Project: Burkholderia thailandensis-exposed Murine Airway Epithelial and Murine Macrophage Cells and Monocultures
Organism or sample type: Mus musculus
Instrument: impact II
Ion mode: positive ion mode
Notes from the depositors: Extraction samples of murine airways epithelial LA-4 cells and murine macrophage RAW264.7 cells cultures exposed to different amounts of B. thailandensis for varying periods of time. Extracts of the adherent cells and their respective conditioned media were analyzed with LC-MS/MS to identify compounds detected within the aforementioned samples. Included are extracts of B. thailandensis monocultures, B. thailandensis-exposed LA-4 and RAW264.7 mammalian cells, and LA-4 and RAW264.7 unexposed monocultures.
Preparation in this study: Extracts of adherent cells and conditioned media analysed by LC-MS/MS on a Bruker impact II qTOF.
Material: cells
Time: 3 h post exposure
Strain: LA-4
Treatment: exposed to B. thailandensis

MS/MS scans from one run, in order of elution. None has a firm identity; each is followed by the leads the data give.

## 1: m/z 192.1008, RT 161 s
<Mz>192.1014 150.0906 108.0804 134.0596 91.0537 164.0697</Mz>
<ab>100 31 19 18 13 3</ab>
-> Precursor loses C2H4 to 164.0697, C2H2O to 150.0906. Formula candidates: C11H14NO2+, score 0.89. Top candidate: [M+H]+ of C11H13NO2. Assuming C11H14NO2+: main product ions: 164.0697 C9H10NO2+, 150.0906 C9H12NO+, 134.0596 C8H8NO+, 108.0804 C7H10N+, 91.0537 C7H7+. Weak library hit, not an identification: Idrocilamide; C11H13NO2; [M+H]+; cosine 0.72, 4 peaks.

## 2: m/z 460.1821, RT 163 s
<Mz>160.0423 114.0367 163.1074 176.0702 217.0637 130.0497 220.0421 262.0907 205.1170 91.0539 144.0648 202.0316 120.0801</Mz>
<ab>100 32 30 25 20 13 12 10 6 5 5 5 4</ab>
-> Fragments with one fitting formula: 163.1074 C6H15N2O3+, 130.0497 C5H8NO3+, 91.0539 C7H7+. No formula scored well. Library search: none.

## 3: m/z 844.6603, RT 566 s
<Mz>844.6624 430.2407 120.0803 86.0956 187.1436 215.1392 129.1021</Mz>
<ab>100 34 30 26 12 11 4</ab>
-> Fragments with one fitting formula: 129.1021 C6H13N2O+, 120.0803 C8H10N+. No formula scored well. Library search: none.

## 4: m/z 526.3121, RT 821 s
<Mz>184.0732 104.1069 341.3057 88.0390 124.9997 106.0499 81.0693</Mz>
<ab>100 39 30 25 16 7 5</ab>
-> A weak lead: LPS 18:0, C24H48NO9P, [M+H]+. Confidence 0.57.
Peak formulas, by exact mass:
  124.9997 = C2H6O4P+
  106.0499 = C3H8NO3+
  104.1069 = C5H14NO+
  88.0390 = C3H6NO2+
  81.0693 = C6H9+

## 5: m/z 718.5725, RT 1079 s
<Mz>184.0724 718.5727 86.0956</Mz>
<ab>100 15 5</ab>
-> Probably PC O-32:1, C40H80NO7P, as [M+H]+. Confidence 0.82.
Peak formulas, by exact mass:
  718.5727 = C40H81NO7P+ (precursor)
  86.0956 = C5H12N+
